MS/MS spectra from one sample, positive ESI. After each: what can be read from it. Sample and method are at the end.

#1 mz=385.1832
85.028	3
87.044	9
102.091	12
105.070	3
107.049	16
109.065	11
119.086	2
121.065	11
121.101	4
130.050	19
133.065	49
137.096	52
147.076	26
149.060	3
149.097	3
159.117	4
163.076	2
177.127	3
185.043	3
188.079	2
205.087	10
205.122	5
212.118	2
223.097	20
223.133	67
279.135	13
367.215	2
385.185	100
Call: Low-mass fragments fit 159.117 C12H15+, 147.076 C5H11N2O3+, 137.096 C9H13O+, 130.050 C5H8NO3+, 121.101 C9H13+, 121.065 C8H9O+, 109.065 C7H9O+, 107.049 C7H7O+, 87.044 C4H7O2+. Ranked ion formulas (unconfirmed): C15H25N6O6+ (score 0.18, explains 100%). Elutes at 2.3 min.

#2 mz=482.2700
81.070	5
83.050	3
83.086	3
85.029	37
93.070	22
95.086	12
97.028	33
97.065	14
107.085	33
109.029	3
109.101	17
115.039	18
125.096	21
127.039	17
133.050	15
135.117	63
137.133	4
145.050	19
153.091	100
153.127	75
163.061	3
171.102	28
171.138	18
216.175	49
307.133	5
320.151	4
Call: Low-mass fragments fit 171.102 C9H15O3+, 135.117 C10H15+, 115.039 C5H7O3+, 109.101 C8H13+, 107.085 C8H11+, 95.086 C7H11+, 93.070 C7H9+, 85.029 C4H5O2+. Ranked ion formulas (unconfirmed): C20H40N3O10+ (score 0.09, explains 98%). Elutes at 2.4 min.

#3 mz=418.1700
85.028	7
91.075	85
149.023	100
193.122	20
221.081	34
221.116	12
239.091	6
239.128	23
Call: C18H28NO10+; most likely C18H24O10 as [M+NH4]+. No structure assigned. Elutes at 2.4 min.
Assigned peaks: 85.028 C4H5O2+ | 91.075 C4H11O2+ | 149.023 C8H5O3+ | 193.122 C12H17O2+ | 221.081 C12H13O4+ | 239.091 C12H15O5+ | 239.128 C13H19O4+

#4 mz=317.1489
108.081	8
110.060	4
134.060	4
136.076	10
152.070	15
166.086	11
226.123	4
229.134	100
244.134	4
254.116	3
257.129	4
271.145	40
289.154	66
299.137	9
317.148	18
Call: C17H21N2O4+; most likely C17H20N2O4 as [M+H]+. No structure assigned. Elutes at 2.4 min.
Assigned peaks: 108.081 C7H10N+ | 110.060 C6H8NO+ | 136.076 C8H10NO+ | 152.070 C8H10NO2+ | 166.086 C9H12NO2+ | 226.123 C15H16NO+ | 229.134 C14H17N2O+ | 257.129 C15H17N2O2+ | 271.145 C16H19N2O2+ | 289.154 C16H21N2O3+ | 317.148 C17H21N2O4+ precursor

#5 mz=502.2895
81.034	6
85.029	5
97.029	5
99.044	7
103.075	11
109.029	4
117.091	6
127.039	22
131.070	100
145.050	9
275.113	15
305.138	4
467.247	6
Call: Low-mass fragments fit 127.039 C6H7O3+, 117.091 C6H13O2+, 103.075 C5H11O2+, 97.029 C5H5O2+, 85.029 C4H5O2+, 81.034 C5H5O+. Elutes at 2.4 min.

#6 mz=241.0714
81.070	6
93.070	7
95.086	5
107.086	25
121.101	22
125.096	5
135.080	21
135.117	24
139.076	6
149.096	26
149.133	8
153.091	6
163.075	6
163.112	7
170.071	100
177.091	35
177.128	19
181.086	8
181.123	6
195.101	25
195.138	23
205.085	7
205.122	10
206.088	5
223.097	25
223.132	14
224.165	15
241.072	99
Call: Low-mass fragments fit 107.086 C8H11+, 95.086 C7H11+, 93.070 C7H9+, 81.070 C6H9+. Elutes at 2.5 min.

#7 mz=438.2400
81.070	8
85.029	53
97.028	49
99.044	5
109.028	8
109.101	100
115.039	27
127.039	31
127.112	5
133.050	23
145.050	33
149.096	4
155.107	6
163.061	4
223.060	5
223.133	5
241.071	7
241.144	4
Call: Low-mass fragments fit 155.107 C9H15O2+, 115.039 C5H7O3+, 109.101 C8H13+, 109.028 C6H5O2+, 97.028 C5H5O2+, 85.029 C4H5O2+, 81.070 C6H9+. Ranked ion formulas (unconfirmed): C25H32N3O4+ (score 0.37, explains 91%); C23H37NO5P+ (score 0.11, explains 96%). Elutes at 2.6 min.

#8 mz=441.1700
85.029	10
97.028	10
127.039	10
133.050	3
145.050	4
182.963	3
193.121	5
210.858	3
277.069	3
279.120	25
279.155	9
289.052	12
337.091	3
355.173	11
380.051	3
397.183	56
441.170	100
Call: Low-mass fragments fit 97.028 C5H5O2+, 85.029 C4H5O2+. Elutes at 2.7 min.

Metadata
Sample origin: Cucumis melo
Acquired on: Q Exactive
Treatment: Pseudomonas 1606 and 3610 together
Material: root
Title: bacterized plants
